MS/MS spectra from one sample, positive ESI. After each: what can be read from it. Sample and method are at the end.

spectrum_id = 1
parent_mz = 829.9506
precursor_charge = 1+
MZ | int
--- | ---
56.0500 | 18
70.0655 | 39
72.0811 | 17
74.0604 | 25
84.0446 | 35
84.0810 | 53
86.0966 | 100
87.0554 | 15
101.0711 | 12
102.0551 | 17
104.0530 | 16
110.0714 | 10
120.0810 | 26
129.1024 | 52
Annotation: Fragments with one fitting formula: 129.1024 C6H13N2O+, 120.0810 C8H10N+, 110.0714 C5H8N3+, 102.0551 C4H8NO2+, 101.0711 C4H9N2O+, 87.0554 C3H7N2O+, 86.0966 C5H12N+, 84.0810 C5H10N+, 84.0446 C4H6NO+, 74.0604 C3H8NO+, 72.0811 C4H10N+, 70.0655 C4H8N+, 56.0500 C3H6N+. RT = 241 s

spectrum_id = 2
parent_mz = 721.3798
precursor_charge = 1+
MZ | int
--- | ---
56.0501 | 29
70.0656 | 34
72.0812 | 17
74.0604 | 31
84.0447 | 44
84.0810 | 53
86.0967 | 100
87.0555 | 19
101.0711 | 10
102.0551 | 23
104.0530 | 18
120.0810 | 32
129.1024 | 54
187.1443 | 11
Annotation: Fragments with one fitting formula: 129.1024 C6H13N2O+, 120.0810 C8H10N+, 102.0551 C4H8NO2+, 101.0711 C4H9N2O+, 87.0555 C3H7N2O+, 86.0967 C5H12N+, 84.0810 C5H10N+, 84.0447 C4H6NO+, 74.0604 C3H8NO+, 72.0812 C4H10N+, 70.0656 C4H8N+, 56.0501 C3H6N+. RT = 241 s

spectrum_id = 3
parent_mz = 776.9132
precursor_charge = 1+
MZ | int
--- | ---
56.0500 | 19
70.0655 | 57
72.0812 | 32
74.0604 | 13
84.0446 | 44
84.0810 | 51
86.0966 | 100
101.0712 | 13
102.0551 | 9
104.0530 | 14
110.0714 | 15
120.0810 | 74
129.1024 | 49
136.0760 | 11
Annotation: Fragments with one fitting formula: 136.0760 C8H10NO+, 129.1024 C6H13N2O+, 120.0810 C8H10N+, 110.0714 C5H8N3+, 102.0551 C4H8NO2+, 101.0712 C4H9N2O+, 86.0966 C5H12N+, 84.0810 C5H10N+, 84.0446 C4H6NO+, 74.0604 C3H8NO+, 72.0812 C4H10N+, 70.0655 C4H8N+, 56.0500 C3H6N+. RT = 243 s

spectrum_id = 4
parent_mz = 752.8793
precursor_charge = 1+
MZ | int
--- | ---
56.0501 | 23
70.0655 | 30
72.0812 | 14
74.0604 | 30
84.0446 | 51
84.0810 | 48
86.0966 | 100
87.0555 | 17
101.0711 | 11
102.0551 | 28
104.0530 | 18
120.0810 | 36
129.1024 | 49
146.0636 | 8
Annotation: Fragments with one fitting formula: 129.1024 C6H13N2O+, 120.0810 C8H10N+, 102.0551 C4H8NO2+, 101.0711 C4H9N2O+, 87.0555 C3H7N2O+, 86.0966 C5H12N+, 84.0810 C5H10N+, 84.0446 C4H6NO+, 74.0604 C3H8NO+, 72.0812 C4H10N+, 70.0655 C4H8N+, 56.0501 C3H6N+. RT = 244 s

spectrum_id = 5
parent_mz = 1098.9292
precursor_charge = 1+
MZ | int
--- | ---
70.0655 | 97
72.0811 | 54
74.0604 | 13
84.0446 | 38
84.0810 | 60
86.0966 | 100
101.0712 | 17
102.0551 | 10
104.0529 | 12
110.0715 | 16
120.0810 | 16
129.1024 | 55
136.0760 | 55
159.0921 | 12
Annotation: Fragments with one fitting formula: 159.0921 C10H11N2+, 136.0760 C8H10NO+, 129.1024 C6H13N2O+, 120.0810 C8H10N+, 110.0715 C5H8N3+, 102.0551 C4H8NO2+, 101.0712 C4H9N2O+, 86.0966 C5H12N+, 84.0810 C5H10N+, 84.0446 C4H6NO+, 74.0604 C3H8NO+, 72.0811 C4H10N+, 70.0655 C4H8N+. RT = 245 s

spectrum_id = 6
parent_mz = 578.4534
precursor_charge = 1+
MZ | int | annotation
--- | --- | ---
70.0656 | 5 | C4H8N+
72.0812 | 5 | C4H10N+
86.0966 | 7 | C5H12N+
100.0758 | 47 | C5H10NO+
171.1499 | 3 | C9H19N2O+
463.2736 | 2 | 
502.2335 | 3 | 
520.2429 | 7 | 
524.4233 | 3 | C33H54N3O2+
538.2512 | 18 | 
542.4332 | 7 | C33H56N3O3+
556.2643 | 10 | 
560.4459 | 7 | 
578.4541 | 100 | C33H60N3O5+ precursor
Annotation: Ion C33H60N3O5+, likely [M+H]+ of C33H59N3O5; structure open. This scan alone may not settle the call. Estimated probability 0.93. RT = 247 s.
Chance of each structure for C33H59N3O5 [M+H]+: N-acetyl-spermidine-CA, CC(=O)NCCCCNCCCNC(=O)CCC(C)C1CCC2C3C(O)CC4CC(O)CCC4(C)C3CC(O)C12C, p=0.10; CC(=O)NCCCNCCCCNC(=O)CCC(C)C1CCC2C3C(O)CC4CC(O)CCC4(C)C3CC(O)C12C (in silico), p=0.08; CC(=O)NCCCCNCCCNC(=O)CCC(C)C1CCC2C3C(O)C(O)C4CC(O)CCC4(C)C3CCC12C, p=0.08; not listed, p=0.74

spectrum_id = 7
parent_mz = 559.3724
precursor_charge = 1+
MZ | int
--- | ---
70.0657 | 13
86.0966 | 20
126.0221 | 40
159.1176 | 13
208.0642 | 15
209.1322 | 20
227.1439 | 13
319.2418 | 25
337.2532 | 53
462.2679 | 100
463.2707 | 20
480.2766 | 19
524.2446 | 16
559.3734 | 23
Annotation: Ion formula probably C30H52N2NaO6+. This ion alone may not settle the call. RT = 247 s

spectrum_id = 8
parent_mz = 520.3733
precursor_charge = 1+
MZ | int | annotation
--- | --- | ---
70.0655 | 25 | C4H8N+
98.0602 | 39 | C5H8NO+
113.0709 | 20 | C5H9N2O+
115.0868 | 100 | C5H11N2O+
128.0178 | 12 | 
148.0040 | 19 | 
197.1298 | 12 | 
335.2368 | 17 | 
338.2555 | 12 | C19H34N2O3+•
449.3184 | 13 | C29H41N2O2+
465.2704 | 23 | 
485.3376 | 83 | C29H45N2O4+
502.3644 | 15 | C29H48N3O4+
503.3486 | 37 | C29H47N2O5+
Annotation: Ion formula probably C29H50N3O5+. Estimated probability 0.57. RT = 254 s
